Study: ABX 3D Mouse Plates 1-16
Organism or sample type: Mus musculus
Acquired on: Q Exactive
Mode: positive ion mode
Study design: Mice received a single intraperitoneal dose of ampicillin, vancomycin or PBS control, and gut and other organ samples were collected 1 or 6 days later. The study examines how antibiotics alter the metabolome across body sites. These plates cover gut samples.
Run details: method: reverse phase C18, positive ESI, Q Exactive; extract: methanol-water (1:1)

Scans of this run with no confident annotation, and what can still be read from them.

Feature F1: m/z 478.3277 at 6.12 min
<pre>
57.070 (int. 7.60) (C4H9+)
62.060 (int. 9.97) (C2H8NO+)
67.055 (int. 4.80) (C5H7+)
69.070 (int. 7.62) (C5H9+)
71.073 (int. 7.04)
71.086 (int. 5.35) (C5H11+)
81.070 (int. 10.91) (C6H9+)
83.086 (int. 4.77) (C6H11+)
86.097 (int. 100.00) (C5H12N+)
95.085 (int. 11.58) (C7H11+)
109.101 (int. 5.61) (C8H13+)
125.000 (int. 24.60) (C2H6O4P+)
163.016 (int. 33.91) (C5H8O4P+)
181.026 (int. 7.12) (C5H10O5P+)
184.073 (int. 9.97) (C5H15NO4P+)
337.274 (int. 31.15) (C21H37O3+)
419.255 (int. 12.18) (C21H40O6P+ loss of C3H9N)
478.329 (int. 96.24) (C24H49NO6P+ (precursor))
</pre>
Probably LPC 16:0, C24H50NO7P, as [M+H-H2O]+. Estimated probability 0.80.

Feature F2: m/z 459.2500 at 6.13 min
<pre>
57.070 (int. 9.79) (C4H9+)
71.086 (int. 7.79) (C5H11+)
83.085 (int. 1.92)
85.102 (int. 2.94) (C6H13+)
95.086 (int. 5.03) (C7H11+)
146.982 (int. 59.33) (C2H5NaO4P+)
313.274 (int. 24.26) (C19H37O3+)
459.249 (int. 100.00) (C21H41NaO7P+ (precursor))
</pre>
Ion formula probably C21H41NaO7P+. Likely class: Glycerophospholipids. Estimated probability 0.59.
Candidates for C21H41O7P [M+Na]+, with the chance of each: CCCCCCCCCCCCCCCC(=O)OCC(O)COP1(=O)OCCO1 (in silico), p=0.12; something else, p=0.88

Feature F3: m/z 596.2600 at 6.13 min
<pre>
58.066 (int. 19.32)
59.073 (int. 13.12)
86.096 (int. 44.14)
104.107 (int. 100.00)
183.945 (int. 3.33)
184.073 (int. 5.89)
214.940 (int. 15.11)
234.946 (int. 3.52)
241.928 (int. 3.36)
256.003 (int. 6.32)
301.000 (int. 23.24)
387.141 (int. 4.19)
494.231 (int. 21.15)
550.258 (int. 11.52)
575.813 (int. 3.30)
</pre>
Small ions: 104.107 C5H14NO+, 86.096 C5H12N+, 58.066 C3H8N+. No confident formula. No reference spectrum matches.

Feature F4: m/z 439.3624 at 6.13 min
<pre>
55.926 (int. 1.67)
60.056 (int. 2.80)
67.055 (int. 2.52) (C5H7+)
70.065 (int. 34.38) (C4H8N+)
95.086 (int. 2.35) (C7H11+)
112.087 (int. 19.17) (C5H10N3+)
115.087 (int. 11.10) (C5H11N2O+)
116.070 (int. 25.29) (C5H10NO2+)
158.093 (int. 37.89) (C6H12N3O2+)
166.118 (int. 2.27)
175.119 (int. 20.65) (C6H15N4O2+)
299.257 (int. 5.35) (C18H35O3+)
380.316 (int. 14.55) (C23H42NO3+ loss of CH5N3)
381.319 (int. 2.93)
422.336 (int. 5.48) (C24H44N3O3+ loss of NH3)
439.365 (int. 100.00) (C24H47N4O3+ (precursor))
</pre>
Tentatively the lipid FA 18:1 amide of arginine (C24H46N4O3, [M+H]+). A better scan would help confirm this. Estimated probability 0.61.

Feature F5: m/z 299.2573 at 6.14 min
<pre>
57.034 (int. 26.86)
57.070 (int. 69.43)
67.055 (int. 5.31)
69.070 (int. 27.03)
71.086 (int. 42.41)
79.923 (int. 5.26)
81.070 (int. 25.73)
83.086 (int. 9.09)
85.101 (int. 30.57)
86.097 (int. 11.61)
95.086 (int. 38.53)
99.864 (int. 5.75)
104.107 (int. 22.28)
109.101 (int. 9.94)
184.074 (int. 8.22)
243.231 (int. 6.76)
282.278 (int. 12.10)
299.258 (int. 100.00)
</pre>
Small ions: 109.101 C8H13+, 95.086 C7H11+, 86.097 C5H12N+, 85.101 C6H13+, 83.086 C6H11+, 81.070 C6H9+, 71.086 C5H11+, 69.070 C5H9+, 67.055 C5H7+, 57.070 C4H9+, 57.034 C3H5O+. No confident formula. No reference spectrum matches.

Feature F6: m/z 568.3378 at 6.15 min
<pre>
60.081 (int. 5.09) (C3H10N+)
86.096 (int. 30.18) (C5H12N+)
104.107 (int. 100.00) (C5H14NO+)
105.110 (int. 4.04)
125.000 (int. 6.30) (C2H6O4P+)
146.982 (int. 18.75)
184.073 (int. 81.10) (C5H15NO4P+)
363.289 (int. 3.44)
509.264 (int. 15.84) (C27H42O7P+ loss of C3H9N)
568.339 (int. 5.15) (C30H51NO7P+ (precursor))
</pre>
Tentatively the lipid LPC 22:6 (C30H50NO7P, [M+H]+). Estimated probability 0.55.

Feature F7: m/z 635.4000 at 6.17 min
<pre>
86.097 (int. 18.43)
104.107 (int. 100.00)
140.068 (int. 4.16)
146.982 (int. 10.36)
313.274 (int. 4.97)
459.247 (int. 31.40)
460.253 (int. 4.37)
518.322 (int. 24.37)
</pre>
Small ions: 104.107 C5H14NO+, 86.097 C5H12N+. No confident formula. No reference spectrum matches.

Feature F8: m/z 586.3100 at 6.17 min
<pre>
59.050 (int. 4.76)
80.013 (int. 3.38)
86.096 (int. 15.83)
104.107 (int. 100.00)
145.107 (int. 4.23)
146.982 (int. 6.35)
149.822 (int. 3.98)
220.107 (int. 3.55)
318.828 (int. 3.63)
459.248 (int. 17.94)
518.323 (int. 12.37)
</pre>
Small ions: 104.107 C5H14NO+, 86.096 C5H12N+. No confident formula. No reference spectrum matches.

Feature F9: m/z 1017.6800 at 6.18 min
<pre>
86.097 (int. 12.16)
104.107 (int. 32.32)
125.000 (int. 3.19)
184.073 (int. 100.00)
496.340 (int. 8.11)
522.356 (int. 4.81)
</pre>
Small ions: 104.107 C5H14NO+, 86.097 C5H12N+. No confident formula. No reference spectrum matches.

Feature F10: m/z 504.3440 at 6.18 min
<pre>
55.055 (int. 3.08)
60.081 (int. 4.63) (C3H10N+)
62.061 (int. 16.14) (C2H8NO+)
67.055 (int. 12.99) (C5H7+)
69.070 (int. 8.83) (C5H9+)
71.073 (int. 5.23)
81.070 (int. 13.29) (C6H9+)
83.086 (int. 3.02)
86.097 (int. 100.00) (C5H12N+)
93.070 (int. 8.58) (C7H9+)
95.085 (int. 14.61) (C7H11+)
98.984 (int. 3.23)
104.107 (int. 58.01) (C5H14NO+)
107.086 (int. 3.48)
109.101 (int. 4.17) (C8H13+)
121.101 (int. 3.22)
125.000 (int. 40.67) (C2H6O4P+)
163.015 (int. 20.45) (C5H8O4P+)
181.026 (int. 13.09) (C5H10O5P+)
184.073 (int. 19.90) (C5H15NO4P+)
240.100 (int. 10.93) (C8H19NO5P+)
363.289 (int. 27.81) (C23H39O3+)
445.276 (int. 3.75)
504.346 (int. 86.82) (C26H51NO6P+ (precursor))
</pre>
Ion formula probably C26H51NO6P+. Likely class: Glycerophospholipids. Estimated probability 0.84.

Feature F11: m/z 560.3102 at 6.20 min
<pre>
86.097 (int. 100.00) (C5H12N+)
104.107 (int. 83.35) (C5H14NO+)
122.998 (int. 6.87)
162.956 (int. 60.99) (C2H5KO4P+)
184.073 (int. 29.03)
353.234 (int. 8.01)
491.389 (int. 8.86)
497.481 (int. 10.80)
501.240 (int. 38.50) (C23H43KO7P+ loss of C3H9N)
560.314 (int. 10.35) (C26H52KNO7P+ (precursor))
</pre>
Ion C26H52KNO7P+, likely [M+K]+ of C26H52NO7P; structure open. Likely class: Glycerophospholipids. Estimated probability 0.91.

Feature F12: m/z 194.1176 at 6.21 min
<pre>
58.066 (int. 18.38) (C3H8N+)
107.049 (int. 4.61) (C7H7O+ loss of C4H9NO)
135.044 (int. 71.29) (C8H7O2+ loss of C3H9N)
136.048 (int. 2.16)
194.118 (int. 100.00) (C11H16NO2+ (precursor))
</pre>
[M]+ of C11H16NO2; best candidate, uncertain: (4-carboxyphenyl)methyl-trimethylazanium, C[N+](C)(C)Cc1ccc(C(=O)O)cc1. Estimated probability 0.58.
Candidates for C11H16NO2 [M]+, with the chance of each: (4-carboxyphenyl)methyl-trimethylazanium, C[N+](C)(C)Cc1ccc(C(=O)O)cc1, p=0.58; (3-carboxyphenyl)methyl-trimethylazanium, C[N+](C)(C)Cc1cccc(C(=O)O)c1, p=0.06; something else, p=0.36

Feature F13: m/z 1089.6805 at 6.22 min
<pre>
53.031 (int. 3.23)
70.066 (int. 7.26) (C4H8N+)
83.086 (int. 3.34)
86.097 (int. 53.08) (C5H12N+)
100.904 (int. 4.60)
104.107 (int. 100.00) (C5H14NO+)
146.982 (int. 47.14) (C2H5NaO4P+)
184.074 (int. 26.88)
305.873 (int. 4.07)
339.289 (int. 7.62)
385.271 (int. 4.14)
485.265 (int. 6.26)
502.796 (int. 4.24)
509.261 (int. 4.67)
544.339 (int. 17.52)
568.340 (int. 8.93)
973.676 (int. 4.94)
</pre>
Ion formula probably C54H104N2NaO14P2+. Estimated probability 0.62.

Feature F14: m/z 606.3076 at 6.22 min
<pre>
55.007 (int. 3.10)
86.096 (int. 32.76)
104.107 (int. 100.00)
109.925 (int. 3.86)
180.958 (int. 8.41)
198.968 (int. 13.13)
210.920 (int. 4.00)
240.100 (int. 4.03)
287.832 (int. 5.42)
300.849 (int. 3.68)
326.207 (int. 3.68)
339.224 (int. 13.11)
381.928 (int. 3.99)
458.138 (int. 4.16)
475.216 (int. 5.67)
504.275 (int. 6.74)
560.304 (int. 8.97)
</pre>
Small ions: 104.107 C5H14NO+, 86.096 C5H12N+. No confident formula. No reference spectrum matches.

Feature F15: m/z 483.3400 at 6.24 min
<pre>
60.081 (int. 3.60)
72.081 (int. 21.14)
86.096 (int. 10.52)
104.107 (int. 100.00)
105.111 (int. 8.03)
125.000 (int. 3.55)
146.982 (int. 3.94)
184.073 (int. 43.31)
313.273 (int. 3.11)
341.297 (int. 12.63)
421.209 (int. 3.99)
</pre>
Small ions: 104.107 C5H14NO+, 86.096 C5H12N+, 72.081 C4H10N+. No confident formula. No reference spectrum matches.

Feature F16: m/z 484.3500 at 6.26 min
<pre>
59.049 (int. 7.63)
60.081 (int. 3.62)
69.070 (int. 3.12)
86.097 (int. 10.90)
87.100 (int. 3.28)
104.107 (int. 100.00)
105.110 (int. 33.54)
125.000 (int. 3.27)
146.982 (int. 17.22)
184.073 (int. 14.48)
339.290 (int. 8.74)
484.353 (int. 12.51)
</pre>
Small ions: 104.107 C5H14NO+, 86.097 C5H12N+, 59.049 C3H7O+. No confident formula. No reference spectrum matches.
